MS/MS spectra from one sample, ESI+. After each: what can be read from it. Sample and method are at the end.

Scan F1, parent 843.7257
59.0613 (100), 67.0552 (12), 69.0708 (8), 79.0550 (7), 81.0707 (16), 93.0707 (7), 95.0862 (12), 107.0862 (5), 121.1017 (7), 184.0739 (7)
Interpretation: Ion formula probably C53H96NO6+. The selected precursor is its M+1 isotope peak. RT = 942 s

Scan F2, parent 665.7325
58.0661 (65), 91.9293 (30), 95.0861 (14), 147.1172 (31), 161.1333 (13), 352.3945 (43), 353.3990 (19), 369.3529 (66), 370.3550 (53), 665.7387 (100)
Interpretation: Fragments with one fitting formula: 161.1333 C12H17+, 147.1172 C11H15+, 95.0861 C7H11+, 58.0661 C3H8N+. No confident formula. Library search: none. RT = 1009 s

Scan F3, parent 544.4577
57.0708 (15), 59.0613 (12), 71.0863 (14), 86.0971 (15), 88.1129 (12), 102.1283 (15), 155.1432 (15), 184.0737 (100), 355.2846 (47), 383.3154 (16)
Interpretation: Fragments with one fitting formula: 102.1283 C6H16N+, 88.1129 C5H14N+, 86.0971 C5H12N+, 71.0863 C5H11+, 59.0613 C2H7N2+, 57.0708 C4H9+. No confident formula. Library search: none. RT = 1065 s

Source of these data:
Source: Homo sapiens
Instrument: Q-Exactive
Preparation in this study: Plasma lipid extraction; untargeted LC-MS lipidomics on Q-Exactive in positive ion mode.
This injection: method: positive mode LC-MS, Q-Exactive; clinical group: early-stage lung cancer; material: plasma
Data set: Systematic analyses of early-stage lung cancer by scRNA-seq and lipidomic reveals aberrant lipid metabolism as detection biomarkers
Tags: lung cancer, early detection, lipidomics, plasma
